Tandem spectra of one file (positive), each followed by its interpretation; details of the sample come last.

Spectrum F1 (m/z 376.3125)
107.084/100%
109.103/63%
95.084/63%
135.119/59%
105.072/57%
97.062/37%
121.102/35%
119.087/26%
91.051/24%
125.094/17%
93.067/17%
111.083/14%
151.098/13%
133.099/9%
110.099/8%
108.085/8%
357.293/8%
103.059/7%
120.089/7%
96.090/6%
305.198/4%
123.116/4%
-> By mass alone: 121.102 C9H13+, 109.103 C8H13+. Formula: undetermined. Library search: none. Eluted at 1216 s.

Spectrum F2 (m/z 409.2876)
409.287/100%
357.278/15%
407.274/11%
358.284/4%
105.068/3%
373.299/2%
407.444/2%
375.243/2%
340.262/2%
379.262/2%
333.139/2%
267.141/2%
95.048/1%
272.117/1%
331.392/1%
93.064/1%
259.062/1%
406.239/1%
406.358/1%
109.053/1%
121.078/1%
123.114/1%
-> Formula candidates: C26H37N2O2+ (score 0.16, explains 58%). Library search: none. Eluted at 1216 s.

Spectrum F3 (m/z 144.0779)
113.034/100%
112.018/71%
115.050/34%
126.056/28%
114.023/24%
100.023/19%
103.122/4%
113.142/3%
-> Ion formula probably C5H10N3O2+. Much of the strong signal is not assigned to this ion. Eluted at 1219 s.

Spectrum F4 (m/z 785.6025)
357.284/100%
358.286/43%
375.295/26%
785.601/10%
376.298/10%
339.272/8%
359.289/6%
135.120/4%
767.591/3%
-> Composition C48H81O8+; not identified further. Much of the strong signal is not assigned to this ion. Eluted at 1224 s.

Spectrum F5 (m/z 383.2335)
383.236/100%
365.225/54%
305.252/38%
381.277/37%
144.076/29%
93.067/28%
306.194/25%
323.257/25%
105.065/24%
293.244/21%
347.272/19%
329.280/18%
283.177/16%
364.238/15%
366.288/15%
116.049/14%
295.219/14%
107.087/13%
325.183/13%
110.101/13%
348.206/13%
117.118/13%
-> Precursor loses H2O to 365.225. By mass alone: 107.087 C8H11+. Formula: undetermined. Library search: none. Eluted at 1229 s.

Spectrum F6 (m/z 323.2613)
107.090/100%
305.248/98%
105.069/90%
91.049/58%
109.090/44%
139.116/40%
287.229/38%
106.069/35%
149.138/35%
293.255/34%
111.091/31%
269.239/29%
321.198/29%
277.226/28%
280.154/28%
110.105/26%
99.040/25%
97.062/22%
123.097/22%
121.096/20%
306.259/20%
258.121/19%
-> Precursor loses H2O to 305.248. By mass alone: 121.096 C4H13N2O2+. Formula: undetermined. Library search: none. Eluted at 1230 s.

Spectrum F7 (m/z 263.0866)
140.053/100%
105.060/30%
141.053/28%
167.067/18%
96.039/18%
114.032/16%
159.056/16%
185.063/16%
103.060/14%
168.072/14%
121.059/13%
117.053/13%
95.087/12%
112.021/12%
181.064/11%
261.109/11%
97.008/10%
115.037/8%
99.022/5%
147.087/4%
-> By mass alone: 117.053 C5H9O3+, 95.087 C7H11+. Formula: undetermined. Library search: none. Eluted at 1231 s.

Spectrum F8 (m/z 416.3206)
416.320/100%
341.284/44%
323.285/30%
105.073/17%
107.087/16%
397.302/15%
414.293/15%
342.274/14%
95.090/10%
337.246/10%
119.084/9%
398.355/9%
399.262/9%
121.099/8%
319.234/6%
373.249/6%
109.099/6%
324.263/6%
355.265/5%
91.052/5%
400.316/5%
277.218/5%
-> Composition C26H42NO3+; not identified further. This scan alone may not settle the call. Eluted at 1239 s.
Ranked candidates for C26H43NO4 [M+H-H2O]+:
- Glycolithocholic acid, CC(CCC(=O)NCC(=O)O)C1CCC2C3CCC4CC(O)CCC4(C)C3CCC12C: 0.27
- none of these: 0.73
Peaks:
- 107.087 C8H11+
- 277.218 C18H29O2+
- 341.284 C24H37O+ (C2H5NO2 lost)
- 355.265 C24H35O2+ (C2H7NO lost)
- 416.320 precursor

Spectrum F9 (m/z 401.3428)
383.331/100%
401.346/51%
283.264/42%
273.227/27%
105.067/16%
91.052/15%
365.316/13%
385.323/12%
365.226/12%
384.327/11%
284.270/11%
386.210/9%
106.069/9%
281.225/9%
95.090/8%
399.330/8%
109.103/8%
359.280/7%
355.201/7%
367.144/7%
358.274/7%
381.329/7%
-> Likely formula C27H44O2 ([M+H]+, ion C27H45O2+). Likely class: Steroids and steroid derivatives. Eluted at 1240 s.
Ranked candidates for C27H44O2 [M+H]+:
- alfacalcidol, C=C1C(=CC=C2CCCC3(C)C2CCC3C(C)CCCC(C)C)CC(O)CC1O: 0.33
- cholesta-5,7-dien-3beta,24S-diol, CC(C)C(O)CCC(C)C1CCC2C3=CC=C4CC(O)CCC4(C)C3CCC21C: 0.07
- 27alpha-Hydroxy-8-dehydrocholesterol, CC(CO)CCCC(C)C1CCC2C3=C(CCC21C)C1(C)CCC(O)CC1=CC3: 0.06
- Cholesta-5,7-diene-1,3-diol, CC(C)CCCC(C)C1CCC2C3=CC=C4CC(O)CC(O)C4(C)C3CCC21C: 0.05
- none of these: 0.49
Peaks:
- 109.103 C8H13+
- 283.264 C18H35O2+
- 383.331 C27H43O+ (H2O lost)
- 401.346 precursor

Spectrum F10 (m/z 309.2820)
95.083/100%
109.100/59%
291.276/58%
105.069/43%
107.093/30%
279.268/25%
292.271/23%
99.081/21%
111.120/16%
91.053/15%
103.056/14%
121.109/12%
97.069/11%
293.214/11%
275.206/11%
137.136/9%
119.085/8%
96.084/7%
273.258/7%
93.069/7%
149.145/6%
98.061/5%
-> Ion formula probably C20H37O2+. Eluted at 1242 s.

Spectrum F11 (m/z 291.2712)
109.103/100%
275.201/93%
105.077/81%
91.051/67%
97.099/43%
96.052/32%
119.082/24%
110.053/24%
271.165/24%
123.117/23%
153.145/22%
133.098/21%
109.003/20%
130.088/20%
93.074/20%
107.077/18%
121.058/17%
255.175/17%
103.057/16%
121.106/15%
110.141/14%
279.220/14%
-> Ion formula probably C20H35O+. Another ion of the same compound would help confirm this. Eluted at 1243 s.

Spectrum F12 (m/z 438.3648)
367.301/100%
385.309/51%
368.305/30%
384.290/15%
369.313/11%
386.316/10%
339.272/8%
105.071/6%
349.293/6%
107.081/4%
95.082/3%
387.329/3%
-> Likely formula C26H44O4 ([M+NH4]+, ion C26H48NO4+). Eluted at 1252 s.
Ranked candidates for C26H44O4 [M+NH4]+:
- CCC(=O)CCC(C)C1CCC2C3C(O)CC4CC(O)CCC4(C)C3CC(O)C12C: 0.18
- CC(CCCC(C)(C)O)C1CCC2C(=CC=C3CC(O)C(O)C(O)C3)CCCC21C: 0.03
- none of these: 0.79
Peaks:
- 105.071 C8H9+
- 339.272 C24H35O+ (C2H13NO3 lost)
- 349.293 C26H37+ (H11NO4 lost)
- 367.301 C26H39O+ (H9NO3 lost)
- 385.309 C26H41O2+ (2 H2O + NH3 lost)

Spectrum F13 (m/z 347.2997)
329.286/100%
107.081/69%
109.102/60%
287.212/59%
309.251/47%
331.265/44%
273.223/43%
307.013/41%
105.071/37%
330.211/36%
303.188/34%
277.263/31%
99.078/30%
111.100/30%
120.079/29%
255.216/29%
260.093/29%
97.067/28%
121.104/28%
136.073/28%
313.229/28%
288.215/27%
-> Precursor loses H2O to 329.286. Formula: undetermined. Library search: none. Eluted at 1255 s.

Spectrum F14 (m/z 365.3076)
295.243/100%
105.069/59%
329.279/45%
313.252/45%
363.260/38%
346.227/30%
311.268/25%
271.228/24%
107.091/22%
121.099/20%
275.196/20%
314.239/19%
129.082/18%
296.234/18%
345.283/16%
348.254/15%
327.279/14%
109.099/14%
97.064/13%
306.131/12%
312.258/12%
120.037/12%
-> Formula: undetermined. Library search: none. Eluted at 1256 s.

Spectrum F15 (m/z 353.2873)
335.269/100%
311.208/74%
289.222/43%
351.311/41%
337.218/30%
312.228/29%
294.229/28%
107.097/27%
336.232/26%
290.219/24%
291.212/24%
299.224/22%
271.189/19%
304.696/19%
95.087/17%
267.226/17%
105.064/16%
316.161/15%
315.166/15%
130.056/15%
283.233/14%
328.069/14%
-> By mass alone: 95.087 C7H11+. Formula: undetermined. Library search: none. Eluted at 1259 s.

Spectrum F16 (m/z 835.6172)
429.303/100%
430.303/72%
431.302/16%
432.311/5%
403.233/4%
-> Ion formula probably C50H84NaO8+. Eluted at 1262 s.

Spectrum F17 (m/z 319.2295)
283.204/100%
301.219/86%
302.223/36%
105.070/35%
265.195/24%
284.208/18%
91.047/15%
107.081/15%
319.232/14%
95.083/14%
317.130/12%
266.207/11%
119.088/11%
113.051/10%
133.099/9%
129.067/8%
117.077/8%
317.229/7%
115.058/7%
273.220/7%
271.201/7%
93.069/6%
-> Likely formula C20H30O3 ([M+H]+, ion C20H31O3+). Eluted at 1266 s.
Peaks:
- 93.069 C7H9+
- 105.070 C8H9+
- 265.195 C20H25+ (3 H2O lost)
- 273.220 C19H29O+ (CH2O2 lost)
- 283.204 C20H27O+ (2 H2O lost)
- 301.219 C20H29O2+ (H2O lost)

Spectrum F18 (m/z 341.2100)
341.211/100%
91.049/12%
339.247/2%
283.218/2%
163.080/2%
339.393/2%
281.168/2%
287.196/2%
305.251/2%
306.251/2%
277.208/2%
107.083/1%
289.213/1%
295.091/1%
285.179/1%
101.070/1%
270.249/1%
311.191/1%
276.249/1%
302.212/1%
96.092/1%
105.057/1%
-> Composition C20H30NaO3+; not identified further. Another ion of the same compound would help confirm this. Eluted at 1267 s.

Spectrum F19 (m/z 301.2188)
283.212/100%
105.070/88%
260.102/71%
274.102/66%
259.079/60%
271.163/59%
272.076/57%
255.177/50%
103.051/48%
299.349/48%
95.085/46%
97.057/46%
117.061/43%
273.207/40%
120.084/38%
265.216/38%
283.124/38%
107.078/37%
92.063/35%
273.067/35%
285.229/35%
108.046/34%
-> Ion formula probably C20H29O2+. Another ion of the same compound would help confirm this. Much of the strong signal is not assigned to this ion. Eluted at 1268 s.

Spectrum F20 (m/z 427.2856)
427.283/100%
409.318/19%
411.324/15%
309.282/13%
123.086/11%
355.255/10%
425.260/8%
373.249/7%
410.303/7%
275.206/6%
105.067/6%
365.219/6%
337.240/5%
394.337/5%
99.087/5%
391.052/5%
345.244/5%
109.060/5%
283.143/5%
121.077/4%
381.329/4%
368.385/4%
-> Precursor loses 3 H2O to 373.249. Formula: undetermined. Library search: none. Eluted at 1273 s.

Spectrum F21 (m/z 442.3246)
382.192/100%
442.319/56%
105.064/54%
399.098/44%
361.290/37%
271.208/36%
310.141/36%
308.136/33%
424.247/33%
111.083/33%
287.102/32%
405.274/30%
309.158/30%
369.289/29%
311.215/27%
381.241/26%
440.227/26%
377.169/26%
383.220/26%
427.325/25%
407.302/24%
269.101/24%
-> By mass alone: 105.064 C3H9N2O2+. Formula: undetermined. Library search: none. Eluted at 1277 s.

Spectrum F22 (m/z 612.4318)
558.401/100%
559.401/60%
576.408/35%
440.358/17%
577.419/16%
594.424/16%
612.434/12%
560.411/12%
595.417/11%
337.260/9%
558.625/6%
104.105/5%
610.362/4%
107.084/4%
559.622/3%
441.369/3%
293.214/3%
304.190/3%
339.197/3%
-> Precursor loses H2O to 594.424, 2 H2O to 576.408, 3 H2O to 558.401. Formula candidates: C34H62NO6S+ (score 0.10, explains 86%). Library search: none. Eluted at 1278 s.

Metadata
Species: Micromonospora craterilacus
Mass spectrometer: micrOTOF-Q II
Preparation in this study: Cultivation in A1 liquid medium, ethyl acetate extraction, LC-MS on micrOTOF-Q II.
This injection: material: culture extract; extract: ethyl acetate; medium: A1 liquid medium
Title: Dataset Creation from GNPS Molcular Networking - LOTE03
Tags: Marine, Bacteria
